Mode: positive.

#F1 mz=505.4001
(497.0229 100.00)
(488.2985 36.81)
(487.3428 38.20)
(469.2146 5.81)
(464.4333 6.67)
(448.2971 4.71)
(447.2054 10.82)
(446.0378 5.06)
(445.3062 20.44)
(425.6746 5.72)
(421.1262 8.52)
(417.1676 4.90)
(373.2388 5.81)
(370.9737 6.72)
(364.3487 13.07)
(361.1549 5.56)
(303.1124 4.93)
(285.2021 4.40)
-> Best ion formula, uncertain: C30H53N2O4+. This scan alone may not settle the call. Retention time: 22.1 min.

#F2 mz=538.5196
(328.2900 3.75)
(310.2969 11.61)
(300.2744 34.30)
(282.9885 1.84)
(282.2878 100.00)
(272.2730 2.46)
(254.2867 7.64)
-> Best ion formula, uncertain: C34H68NO3+. Some main peaks are unassigned, so the spectrum may be mixed. Retention time: 22.1 min.

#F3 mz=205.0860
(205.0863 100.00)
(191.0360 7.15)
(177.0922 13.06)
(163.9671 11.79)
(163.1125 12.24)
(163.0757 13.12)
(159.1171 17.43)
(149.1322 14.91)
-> Best ion formula, uncertain: C12H13O3+. Retention time: 22.1 min.

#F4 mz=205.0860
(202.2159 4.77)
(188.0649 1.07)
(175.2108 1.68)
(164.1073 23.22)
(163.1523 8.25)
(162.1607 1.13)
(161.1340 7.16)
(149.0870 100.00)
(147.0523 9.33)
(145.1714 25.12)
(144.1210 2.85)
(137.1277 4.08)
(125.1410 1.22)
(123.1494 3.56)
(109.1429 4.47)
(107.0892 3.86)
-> Best ion formula, uncertain: C12H13O3+. This scan alone may not settle the call. Some main peaks are unassigned, so the spectrum may be mixed. Retention time: 22.2 min.

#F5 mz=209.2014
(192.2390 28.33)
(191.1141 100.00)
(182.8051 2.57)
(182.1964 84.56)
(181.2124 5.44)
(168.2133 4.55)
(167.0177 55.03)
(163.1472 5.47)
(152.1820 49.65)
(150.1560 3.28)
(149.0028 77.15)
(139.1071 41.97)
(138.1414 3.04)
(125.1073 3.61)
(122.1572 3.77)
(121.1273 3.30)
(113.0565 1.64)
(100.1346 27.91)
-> Ion formula C13H25N2+; adduct and structure open. This scan alone may not settle the call. Some main peaks are unassigned, so the spectrum may be mixed. Retention time: 22.3 min.

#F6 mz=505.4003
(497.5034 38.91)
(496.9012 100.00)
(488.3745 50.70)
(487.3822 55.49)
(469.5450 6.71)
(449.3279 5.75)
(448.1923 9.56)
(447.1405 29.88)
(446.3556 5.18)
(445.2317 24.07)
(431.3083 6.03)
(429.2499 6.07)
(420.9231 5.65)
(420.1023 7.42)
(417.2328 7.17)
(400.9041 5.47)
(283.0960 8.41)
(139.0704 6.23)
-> Best ion formula, uncertain: C30H53N2O4+. Retention time: 22.3 min.

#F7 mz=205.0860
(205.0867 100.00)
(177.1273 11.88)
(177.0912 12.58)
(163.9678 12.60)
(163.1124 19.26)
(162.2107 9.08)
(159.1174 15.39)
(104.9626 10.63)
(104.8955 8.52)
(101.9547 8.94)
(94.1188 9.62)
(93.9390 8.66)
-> Best ion formula, uncertain: C12H13O3+. This scan alone may not settle the call. Retention time: 22.3 min.

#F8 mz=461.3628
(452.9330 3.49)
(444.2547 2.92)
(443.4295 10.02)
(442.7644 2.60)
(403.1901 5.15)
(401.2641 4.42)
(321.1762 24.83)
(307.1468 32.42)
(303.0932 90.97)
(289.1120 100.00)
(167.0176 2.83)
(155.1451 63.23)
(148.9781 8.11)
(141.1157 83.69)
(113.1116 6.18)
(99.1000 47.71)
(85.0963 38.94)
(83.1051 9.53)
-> Best ion formula, uncertain: C29H49O4+. This scan alone may not settle the call. Some main peaks are unassigned, so the spectrum may be mixed. Retention time: 22.4 min.

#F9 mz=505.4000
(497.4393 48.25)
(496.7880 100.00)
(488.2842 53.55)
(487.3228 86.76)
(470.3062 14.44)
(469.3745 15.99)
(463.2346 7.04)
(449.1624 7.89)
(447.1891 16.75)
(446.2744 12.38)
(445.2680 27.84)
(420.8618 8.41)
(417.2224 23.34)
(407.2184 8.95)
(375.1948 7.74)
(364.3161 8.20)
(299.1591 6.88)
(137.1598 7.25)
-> Best ion formula, uncertain: C30H53N2O4+. This scan alone may not settle the call. Some main peaks are unassigned, so the spectrum may be mixed. Retention time: 22.5 min.

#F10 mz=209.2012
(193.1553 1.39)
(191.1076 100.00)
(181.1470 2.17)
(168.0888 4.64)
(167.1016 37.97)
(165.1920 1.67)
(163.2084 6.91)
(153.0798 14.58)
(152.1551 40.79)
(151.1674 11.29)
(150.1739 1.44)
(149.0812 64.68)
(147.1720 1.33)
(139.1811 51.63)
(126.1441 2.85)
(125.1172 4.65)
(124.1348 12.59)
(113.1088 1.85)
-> Ion formula C13H25N2+; adduct and structure open. This scan alone may not settle the call. Retention time: 22.6 min.

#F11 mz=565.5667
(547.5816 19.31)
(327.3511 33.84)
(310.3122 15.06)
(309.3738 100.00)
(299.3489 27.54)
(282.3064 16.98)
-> Ion formula C36H73N2O2+; adduct and structure open. This scan alone may not settle the call. Some main peaks are unassigned, so the spectrum may be mixed. Retention time: 22.7 min.

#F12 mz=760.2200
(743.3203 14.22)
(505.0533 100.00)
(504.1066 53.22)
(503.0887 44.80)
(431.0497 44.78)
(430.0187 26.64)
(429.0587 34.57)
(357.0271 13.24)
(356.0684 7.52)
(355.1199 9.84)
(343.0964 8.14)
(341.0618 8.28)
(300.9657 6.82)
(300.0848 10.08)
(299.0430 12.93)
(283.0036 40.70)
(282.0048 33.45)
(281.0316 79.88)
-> Likely siloxane background ion. This scan alone may not settle the call. Confidence 0.93. Retention time: 22.7 min.

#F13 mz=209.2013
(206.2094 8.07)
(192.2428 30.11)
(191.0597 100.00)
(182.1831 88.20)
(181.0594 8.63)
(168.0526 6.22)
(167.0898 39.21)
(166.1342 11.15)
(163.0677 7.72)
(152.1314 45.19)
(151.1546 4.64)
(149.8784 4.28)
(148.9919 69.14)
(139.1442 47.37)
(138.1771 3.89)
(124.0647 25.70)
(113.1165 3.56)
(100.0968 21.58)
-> Ion formula C13H25N2+; adduct and structure open. This scan alone may not settle the call. Retention time: 22.7 min.

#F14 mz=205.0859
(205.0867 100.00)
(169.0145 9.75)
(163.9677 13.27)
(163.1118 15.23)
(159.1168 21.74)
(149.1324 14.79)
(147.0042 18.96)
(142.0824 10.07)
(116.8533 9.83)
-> Best ion formula, uncertain: C12H13O3+. This scan alone may not settle the call. Retention time: 22.7 min.

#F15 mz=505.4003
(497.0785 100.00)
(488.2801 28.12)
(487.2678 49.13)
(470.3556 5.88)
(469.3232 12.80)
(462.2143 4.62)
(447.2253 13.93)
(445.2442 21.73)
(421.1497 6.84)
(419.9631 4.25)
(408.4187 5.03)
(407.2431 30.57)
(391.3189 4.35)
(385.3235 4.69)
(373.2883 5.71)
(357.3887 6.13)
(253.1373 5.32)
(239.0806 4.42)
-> Best ion formula, uncertain: C30H53N2O4+. This scan alone may not settle the call. Some main peaks are unassigned, so the spectrum may be mixed. Retention time: 22.8 min.

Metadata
Mass spectrometer: LTQ Velos ETD
Run type: pooled QC
Method: lipidomics LC-MS/MS positive mode
Title: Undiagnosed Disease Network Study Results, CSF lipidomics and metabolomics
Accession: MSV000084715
